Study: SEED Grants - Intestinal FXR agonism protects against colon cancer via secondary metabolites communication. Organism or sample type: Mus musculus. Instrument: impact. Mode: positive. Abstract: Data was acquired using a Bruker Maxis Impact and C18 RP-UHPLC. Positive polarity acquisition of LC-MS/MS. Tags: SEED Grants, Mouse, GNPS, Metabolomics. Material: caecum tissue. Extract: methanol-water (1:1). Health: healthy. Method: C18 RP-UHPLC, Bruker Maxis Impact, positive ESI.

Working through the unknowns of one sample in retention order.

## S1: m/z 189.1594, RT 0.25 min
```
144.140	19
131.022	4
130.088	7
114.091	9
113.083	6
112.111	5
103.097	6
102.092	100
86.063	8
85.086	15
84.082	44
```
The ion is C9H21N2O2+.

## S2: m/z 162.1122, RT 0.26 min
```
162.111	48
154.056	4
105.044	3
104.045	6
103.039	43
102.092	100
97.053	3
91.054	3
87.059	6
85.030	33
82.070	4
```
The ion is C7H16NO3+. A better scan would help confirm this.

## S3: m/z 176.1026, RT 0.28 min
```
159.077	12 (C6H11N2O3+ loss of NH3)
154.963	5
142.046	5
134.044	5
133.099	3
130.124	8
130.094	7
129.079	3
117.076	4
116.094	6
116.069	15 (C5H10NO2+ loss of CH4N2O)
115.088	6
114.056	17
113.107	7
113.071	100 (C5H9N2O+ loss of CH5NO2)
112.072	4
110.062	3
109.027	5
102.092	4
102.058	5
98.061	10
96.045	17
88.058	4
86.077	6
86.064	5
84.046	16
```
Likely formula C6H13N3O3 ([M+H]+, ion C6H14N3O3+).
Ranked candidates for C6H13N3O3 [M+H]+: Citrulline, NC(=O)NCCCC(N)C(=O)O 0.44; none of these 0.56

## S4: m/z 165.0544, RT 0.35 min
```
149.046	8
147.041	8
141.062	4
126.041	5
125.032	4
124.050	8
123.044	21 (C7H7O2+ loss of C2H2O)
120.053	13
119.049	56 (C8H7O+ loss of CH2O2)
118.039	7
110.134	6
108.056	5
107.099	5
107.026	4
103.053	8
96.055	10
95.050	100
94.042	10
93.041	4
92.059	7
91.055	51 (C7H7+ loss of C2H2O3)
89.039	5 (C7H5+ loss of C2H4O3)
78.053	7
77.041	10
```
The ion is C9H9O3+. A better scan would help confirm this.

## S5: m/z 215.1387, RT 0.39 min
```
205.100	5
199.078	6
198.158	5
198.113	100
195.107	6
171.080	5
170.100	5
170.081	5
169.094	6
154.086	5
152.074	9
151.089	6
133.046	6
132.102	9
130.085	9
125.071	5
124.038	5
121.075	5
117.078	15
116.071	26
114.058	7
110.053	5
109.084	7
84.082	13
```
Likely formula C10H18N2O3 ([M+H]+, ion C10H19N2O3+).

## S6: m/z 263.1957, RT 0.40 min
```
247.098	6
228.124	7
220.081	6
216.983	6
201.147	5
200.127	40 (C10H18NO3+ loss of C2H9NO)
198.113	7
190.083	5
188.052	7
186.061	5
182.114	7
171.095	5
161.070	9
158.072	5
154.083	7
152.040	6
143.061	8
133.103	8
132.102	100 (C6H14NO2+)
130.087	9
128.110	8
125.049	8
117.961	5
111.054	5
110.072	10
88.039	8 (C3H6NO2+)
86.098	55
85.030	10
```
Best ion formula, uncertain: C12H27N2O4+. Likely class: Carboxylic acids and derivatives.

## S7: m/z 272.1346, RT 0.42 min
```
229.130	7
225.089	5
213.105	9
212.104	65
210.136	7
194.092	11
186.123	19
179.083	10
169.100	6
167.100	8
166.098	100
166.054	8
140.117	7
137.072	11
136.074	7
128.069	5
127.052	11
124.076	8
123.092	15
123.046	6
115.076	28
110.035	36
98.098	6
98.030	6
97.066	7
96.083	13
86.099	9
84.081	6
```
Unassigned.

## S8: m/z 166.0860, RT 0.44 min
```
121.084	12
120.081	100 (C8H10N+ phenylalanine immonium)
119.074	4
104.058	12
103.055	100 (C8H7+ loss of CH5NO2)
93.071	5
91.055	8
```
Likely Phenylalanine, NC(Cc1ccccc1)C(=O)O (C9H11NO2, [M+H]+). Likely class: Carboxylic acids and derivatives. A better scan would help confirm this.
Ranked candidates for C9H11NO2 [M+H]+: Phenylalanine, NC(Cc1ccccc1)C(=O)O 0.89; none of these 0.11

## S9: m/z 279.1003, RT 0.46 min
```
232.105	14
217.101	8
216.081	10
196.134	9
185.091	8 (C8H13N2O3+ loss of C2H6O2S)
169.069	8
168.065	32 (C8H10NO3+)
167.083	11
166.083	13
165.054	8 (C9H9O3+)
155.075	8
153.040	17
150.054	19 (C8H8NO2+)
140.036	14
138.093	18
134.059	8
133.030	100
131.015	12
130.050	33 (C5H8NO3+)
122.060	28 (C7H8NO+)
120.080	94 (C8H10N+)
116.076	8
114.057	10
104.054	31
103.056	9
102.057	20
87.027	9
84.045	24 (C4H6NO+)
```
Best ion formula, uncertain: C10H19N2O5S+.

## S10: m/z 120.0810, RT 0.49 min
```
120.081	11 (precursor)
118.066	9
117.058	4
104.058	14
103.055	100 (C8H7+ loss of NH3)
102.047	19 (C8H6+•)
93.071	3
91.055	37
77.041	8
```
The ion is C8H10N+. A better scan would help confirm this.

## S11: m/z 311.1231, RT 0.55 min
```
248.090	14 (C13H14NO4+ loss of CH5NO2)
221.071	5 (C14H9N2O+ loss of H10O5)
202.086	23 (C12H12NO2+)
200.070	5 (C12H10NO2+)
195.075	7 (C9H11N2O3+)
182.078	13
166.083	9
166.055	6
165.053	42 (C9H9O3+ from *C(Cc1ccc(O)cc1)C(=O)O)
147.044	49 (C9H7O2+)
137.078	7
136.076	100 (C8H10NO+ tyrosine immonium)
133.087	5
132.081	11 (C9H10N+)
130.067	5
130.049	6 (C5H8NO3+ from *C(=O)CCC(N)C(=O)O)
123.044	39 (C7H7O2+)
121.037	4
120.082	5
120.055	12
119.049	40 (C8H7O+)
107.050	5 (C7H7O+ hydroxybenzyl)
105.069	6 (C8H9+)
95.049	5 (C6H7O+ from *c1ccc(O)cc1)
93.091	5
91.057	8
86.096	5 (C5H12N+)
84.045	8 (C4H6NO+)
```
Likely Glutamyltyrosine, NC(CCC(=O)NC(Cc1ccc(O)cc1)C(=O)O)C(=O)O (C14H18N2O6, [M+H]+). Likely class: Carboxylic acids and derivatives.
Ranked candidates for C14H18N2O6 [M+H]+: Glutamyltyrosine, NC(CCC(=O)NC(Cc1ccc(O)cc1)C(=O)O)C(=O)O 0.90; none of these 0.10

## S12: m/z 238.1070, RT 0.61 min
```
215.935	6
208.970	5
192.097	5
191.215	7
180.051	5
174.092	6
153.040	7
152.037	7
148.048	5
146.057	24
137.049	5
135.969	6
133.082	6
132.080	64 (C9H10N+)
132.043	10
130.066	11
128.048	5 (C9H6N+)
120.080	100 (C8H10N+)
119.072	5
118.066	5
117.063	5
113.057	6
108.007	5
105.094	6
105.074	16
104.055	5
103.054	15 (C8H7+)
98.063	7
```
Likely formula C12H15NO4 ([M+H]+, ion C12H16NO4+).
Ranked candidates for C12H15NO4 [M+H]+: 2-[(2-methoxyacetyl)amino]-3-phenylpropanoic acid, COCC(=O)NC(Cc1ccccc1)C(=O)O 0.15; none of these 0.85

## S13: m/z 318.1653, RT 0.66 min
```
283.131	5
243.129	9
233.057	5
211.108	6 (C10H15N2O3+)
209.134	5
201.106	9
198.129	10
197.126	68
169.136	5
160.079	9
159.076	72 (C6H11N2O3+)
152.034	6 (C7H6NO3+)
142.090	5
142.053	18
141.066	99 (C6H9N2O2+)
132.101	18 (C6H14NO2+)
132.081	6 (C9H10N+)
130.052	5
129.067	29
124.039	16 (C6H6NO2+)
114.055	12 (C5H8NO2+)
103.059	13
102.055	100 (C4H8NO2+)
97.050	6
96.043	12 (C5H6NO+)
91.056	10
86.097	16 (C5H12N+)
84.045	22
```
Likely formula C13H23N3O6 ([M+H]+, ion C13H24N3O6+). A better scan would help confirm this.
Ranked candidates for C13H23N3O6 [M+H]+: CC(C)CC(NC(=O)CNC(=O)CCC(N)C(=O)O)C(=O)O (in silico) 0.10; Glu-Gly-Leu, CC(C)CC(NC(=O)CNC(=O)C(N)CCC(=O)O)C(=O)O 0.09; Glu-Gly-Ile, CCC(C)C(NC(=O)CNC(=O)C(N)CCC(=O)O)C(=O)O 0.04; none of these 0.77

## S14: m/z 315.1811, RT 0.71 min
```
315.180	12 (precursor)
299.155	11
298.153	28 (C17H20N3O2+ loss of NH3)
248.916	8
243.133	9
230.070	8
197.124	46
185.096	13 (C13H13O+)
170.060	9 (C11H8NO+)
169.100	22 (C13H13+)
167.079	13
159.079	19 (C9H9N3+•)
149.060	25 (C9H9O2+)
147.113	10 (C6H15N2O2+)
143.119	7
142.064	11 (C10H8N+)
142.050	9
141.066	26 (C6H9N2O2+)
132.101	24 (C6H14NO2+)
130.064	100 (C9H8N+)
129.065	17 (C5H9N2O2+)
117.070	8 (C9H9+)
105.035	27
102.056	67
96.048	8
86.099	15
85.029	19 (C4H5O2+)
84.059	10
```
Best ion formula, uncertain: C17H23N4O2+.

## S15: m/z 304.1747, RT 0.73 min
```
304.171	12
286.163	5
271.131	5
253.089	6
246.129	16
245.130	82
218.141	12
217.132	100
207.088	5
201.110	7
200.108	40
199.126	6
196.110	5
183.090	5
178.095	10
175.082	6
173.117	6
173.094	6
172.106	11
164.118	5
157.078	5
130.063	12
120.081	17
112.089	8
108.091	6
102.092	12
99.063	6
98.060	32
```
Best ion formula, uncertain: C15H22N5O2+. A better scan would help confirm this.

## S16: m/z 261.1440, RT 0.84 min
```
261.145	10 (precursor)
245.120	6
244.117	16 (C11H18NO5+ loss of NH3)
218.137	6
199.119	19
198.112	98 (C10H16NO3+ loss of CH5NO2)
197.129	9 (C10H17N2O2+ loss of CH2O2 + H2O)
170.119	32
169.076	7
157.086	6 (C8H13O3+)
152.106	21 (C9H14NO+)
151.119	8
142.043	11
132.104	11
130.050	60 (C5H8NO3+)
121.065	6 (C8H9O+)
120.082	11
114.057	11
107.090	6
100.072	7
98.099	7
97.065	10 (C6H9O+)
86.096	51 (C5H12N+)
86.051	6
85.047	14
84.085	8
84.047	100
84.024	6
```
Likely formula C11H20N2O5 ([M+H]+, ion C11H21N2O5+). Likely class: Carboxylic acids and derivatives. A better scan would help confirm this.
Ranked candidates for C11H20N2O5 [M+H]+: gamma-Glutamylleucine, CC(C)CC(NC(=O)CCC(N)C(=O)O)C(=O)O 0.16; gamma-Glu-Ile, CCC(C)C(NC(=O)CCC(N)C(=O)O)C(=O)O 0.16; CC(C)CC(NC(CCC(N)=O)C(=O)O)C(=O)O 0.04; none of these 0.64

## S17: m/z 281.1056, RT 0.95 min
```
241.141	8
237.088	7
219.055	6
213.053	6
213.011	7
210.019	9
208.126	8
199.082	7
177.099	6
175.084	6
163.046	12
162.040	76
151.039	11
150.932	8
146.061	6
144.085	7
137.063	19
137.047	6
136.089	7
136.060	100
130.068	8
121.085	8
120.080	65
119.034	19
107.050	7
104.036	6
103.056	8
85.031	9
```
Low-mass fragments fit 120.080 C8H10N+, 107.050 C7H7O+.

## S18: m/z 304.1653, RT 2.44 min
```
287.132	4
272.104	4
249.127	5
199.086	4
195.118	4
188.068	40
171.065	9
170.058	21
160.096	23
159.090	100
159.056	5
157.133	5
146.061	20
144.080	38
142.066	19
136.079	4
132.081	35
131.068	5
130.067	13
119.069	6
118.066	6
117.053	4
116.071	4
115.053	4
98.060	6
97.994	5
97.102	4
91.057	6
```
Best ion formula, uncertain: C16H22N3O3+. A better scan would help confirm this.

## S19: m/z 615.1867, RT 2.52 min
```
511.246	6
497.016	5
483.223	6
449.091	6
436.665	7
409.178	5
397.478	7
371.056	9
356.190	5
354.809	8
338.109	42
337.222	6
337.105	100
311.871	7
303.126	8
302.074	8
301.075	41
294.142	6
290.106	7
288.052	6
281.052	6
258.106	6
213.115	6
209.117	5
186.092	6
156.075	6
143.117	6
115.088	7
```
Candidate ion formulas, none certain: C22H35N2O18+ (score 0.08, explains 73%). Low-mass fragments fit 143.117 C7H15N2O+.
